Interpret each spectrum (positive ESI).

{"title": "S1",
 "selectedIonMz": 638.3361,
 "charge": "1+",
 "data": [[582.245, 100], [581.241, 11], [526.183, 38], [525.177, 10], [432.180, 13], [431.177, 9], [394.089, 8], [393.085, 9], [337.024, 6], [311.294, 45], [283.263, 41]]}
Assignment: Ion formula probably C33H54NO7P2+. Another ion of the same compound would help confirm this. Much of the strong signal is not assigned to this ion. RT 37.3 min.

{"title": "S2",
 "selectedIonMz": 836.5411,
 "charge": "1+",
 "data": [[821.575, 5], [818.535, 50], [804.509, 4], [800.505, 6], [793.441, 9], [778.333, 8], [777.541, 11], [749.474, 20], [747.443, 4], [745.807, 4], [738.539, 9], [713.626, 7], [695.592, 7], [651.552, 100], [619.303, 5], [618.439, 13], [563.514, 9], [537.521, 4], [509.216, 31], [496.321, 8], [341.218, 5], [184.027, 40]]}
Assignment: C46H79NO10P+; most likely C46H78NO10P as [M+H]+. No structure assigned. Likely class: Glycerophospholipids. A better scan would help confirm this. RT 37.4 min.
Assigned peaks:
  818.535: C46H77NO9P+
  777.541: C45H78O8P+
  749.474: C42H70O9P+
  738.539: C42H77NO7P+
  618.439: C36H60NO7+
  563.514: C33H72O4P+
  509.216: C25H36NO8P+•
  184.027: C8H9O3P+•

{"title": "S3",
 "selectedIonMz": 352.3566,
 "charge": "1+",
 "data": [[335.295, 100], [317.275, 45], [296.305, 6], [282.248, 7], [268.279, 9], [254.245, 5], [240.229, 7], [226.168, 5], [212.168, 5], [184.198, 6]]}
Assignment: Ion formula probably C23H46NO+. A better scan would help confirm this. Much of the strong signal is not assigned to this ion. RT 37.5 min.

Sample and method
Species: Mus musculus
MS platform: LTQ Orbitrap Velos
Method: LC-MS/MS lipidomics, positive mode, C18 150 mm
Strain: C57BL/6J
Treatment: West Nile virus E218A mutant
Material: brain cortex
Time: 1 days
Extract: MPLEx chloroform/methanol, lipid phase
Study: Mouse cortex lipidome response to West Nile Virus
Keywords: omics, lipidomics, WNV
MassIVE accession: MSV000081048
